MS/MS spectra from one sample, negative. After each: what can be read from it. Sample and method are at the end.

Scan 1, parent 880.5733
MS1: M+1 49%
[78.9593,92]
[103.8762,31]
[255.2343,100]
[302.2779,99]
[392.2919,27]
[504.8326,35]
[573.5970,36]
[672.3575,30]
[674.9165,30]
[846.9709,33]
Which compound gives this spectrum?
Tentative composition C48H83NO11P-. Retention 16.6 min. Collision energy 40.

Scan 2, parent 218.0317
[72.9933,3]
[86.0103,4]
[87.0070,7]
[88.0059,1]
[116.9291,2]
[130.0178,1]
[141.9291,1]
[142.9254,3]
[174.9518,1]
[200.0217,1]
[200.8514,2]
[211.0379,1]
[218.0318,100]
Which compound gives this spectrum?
Likely inorganic or metal-containing ion. A better scan would help confirm this. Retention 16.6 min. Collision energy 40.

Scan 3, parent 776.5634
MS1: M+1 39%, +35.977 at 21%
[78.9593,33] (O3P-)
[84.9955,12]
[102.8930,15]
[219.7616,12]
[253.2195,22]
[255.2346,29] (C16H31O2-)
[331.2646,100] (C22H35O2-)
[586.6503,13]
[776.5544,47] (C45H79NO7P- precursor)
What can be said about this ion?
Tentatively the lipid PE O-40:6 (C45H80NO7P, [M-H]-). A better scan would help confirm this. Retention 16.7 min. Collision energy 40.

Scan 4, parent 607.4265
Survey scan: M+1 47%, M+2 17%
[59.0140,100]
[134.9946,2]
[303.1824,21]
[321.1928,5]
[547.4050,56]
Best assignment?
Precursor loses C2H4O2 to 547.4050. Formula candidates: C32H63O8S-, score 0.89. If C32H63O8S-: main product ions: 547.4050 C30H59O6S-, 321.1928 C15H29O7-, 303.1824 C15H27O6-, 59.0140 C2H3O2-. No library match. Retention 16.7 min. Collision energy 40.

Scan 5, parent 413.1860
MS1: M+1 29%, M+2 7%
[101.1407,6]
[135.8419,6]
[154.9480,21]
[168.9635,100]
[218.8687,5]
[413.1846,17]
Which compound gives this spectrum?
Formula candidates: C17H33O9S-, score 0.08. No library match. Retention 16.7 min. Collision energy 40.

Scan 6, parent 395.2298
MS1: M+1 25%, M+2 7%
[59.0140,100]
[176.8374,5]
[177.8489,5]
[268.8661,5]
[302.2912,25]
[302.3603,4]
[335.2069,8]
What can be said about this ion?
Formula candidates: C18H35O9-, score 0.22. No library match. Retention 16.7 min. Collision energy 40.

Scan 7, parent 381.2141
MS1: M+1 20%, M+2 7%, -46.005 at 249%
[59.0140,100] (C2H3O2-)
[101.1183,9]
[148.8437,9]
[156.9597,10]
[321.1903,16]
Annotation?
Tentative composition C17H33O9-. Retention 16.7 min. Collision energy 40.

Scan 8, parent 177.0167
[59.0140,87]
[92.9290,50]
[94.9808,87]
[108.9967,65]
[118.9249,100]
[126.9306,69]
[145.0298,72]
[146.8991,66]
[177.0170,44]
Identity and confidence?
Likely inorganic or metal-containing ion. The spectrum may be mixed. Retention 16.7 min. Collision energy 40.

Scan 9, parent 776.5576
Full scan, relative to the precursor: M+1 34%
[250.1138,41]
[253.2188,94] (C16H29O2-)
[255.2344,86] (C16H31O2-)
[313.8412,40]
[327.2322,50]
[331.2634,79] (C20H36NaO2-)
[357.3282,36]
[716.5269,100]
[754.8260,43]
Best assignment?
Tentative composition C43H80NNaO7P-. This ion alone may not settle the call. Retention 16.7 min. Collision energy 40.

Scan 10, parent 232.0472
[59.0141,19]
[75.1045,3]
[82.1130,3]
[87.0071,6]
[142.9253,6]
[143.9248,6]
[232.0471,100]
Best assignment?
Tentative composition C8H10NO7-. A better scan would help confirm this. Retention 16.7 min. Collision energy 40.

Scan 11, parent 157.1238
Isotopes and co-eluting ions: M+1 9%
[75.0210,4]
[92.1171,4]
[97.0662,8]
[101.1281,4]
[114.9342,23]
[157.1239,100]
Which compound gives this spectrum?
C9H17O2-; most likely C9H18O2 as [M-H]-. No structure assigned. Retention 16.7 min. Collision energy 40.

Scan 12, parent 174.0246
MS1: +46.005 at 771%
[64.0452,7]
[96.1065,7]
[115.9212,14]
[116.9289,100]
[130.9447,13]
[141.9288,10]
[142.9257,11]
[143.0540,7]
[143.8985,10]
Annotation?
Likely inorganic or metal-containing ion. Retention 16.7 min. Collision energy 40.

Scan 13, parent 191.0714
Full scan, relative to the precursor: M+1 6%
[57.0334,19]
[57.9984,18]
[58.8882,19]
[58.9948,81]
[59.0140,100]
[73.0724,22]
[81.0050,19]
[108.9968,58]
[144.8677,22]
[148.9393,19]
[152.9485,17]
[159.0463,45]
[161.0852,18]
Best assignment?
Precursor loses CH4O to 159.0463. No formula scored well. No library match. Retention 16.7 min. Collision energy 40.

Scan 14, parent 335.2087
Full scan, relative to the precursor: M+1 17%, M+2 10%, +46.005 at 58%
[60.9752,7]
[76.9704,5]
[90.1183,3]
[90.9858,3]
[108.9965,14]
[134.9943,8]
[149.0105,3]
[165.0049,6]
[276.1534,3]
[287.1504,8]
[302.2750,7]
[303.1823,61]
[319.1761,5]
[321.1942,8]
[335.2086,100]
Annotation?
Precursor loses CH4O to 303.1823. Formula candidates: C16H31O7-, score 0.86. The first would be C16H32O7 as [M-H]-. If C16H31O7-: assigned ions: 319.1761 C15H27O7-, 303.1823 C15H27O6-, 287.1504 C14H23O6-, 165.0049 C4H5O7-, 149.0105 C4H5O6-, 134.9943 C3H3O6-. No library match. Retention 16.7 min. Collision energy 40.

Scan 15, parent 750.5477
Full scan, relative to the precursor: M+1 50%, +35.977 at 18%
[78.9590,32] (O3P-)
[118.1577,23]
[302.2996,100]
[303.2329,83] (C20H31O2-)
[396.2247,22]
[509.3152,22]
Which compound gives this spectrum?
C43H77NO7P-; most likely C43H78NO7P as [M-H]-. No structure assigned. Class: Glycerophospholipids. A better scan would help confirm this. Retention 16.8 min. Collision energy 40.

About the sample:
Sample origin: Mus musculus
MS platform: Thermo Q Exactive HF hybrid Orbitrap
Study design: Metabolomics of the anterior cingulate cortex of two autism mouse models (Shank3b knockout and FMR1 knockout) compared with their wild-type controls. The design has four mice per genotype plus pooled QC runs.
Strain: FVB129 (wild-type control for FMR1)
Material: anterior cingulate cortex
Genotype: wild type
Run details: sample source: Anterior Cingulate Cortex; chromatography: Reversed phase; Thermo Hypersil GOLD aQ (100 x 2.1mm,1.9um)
Data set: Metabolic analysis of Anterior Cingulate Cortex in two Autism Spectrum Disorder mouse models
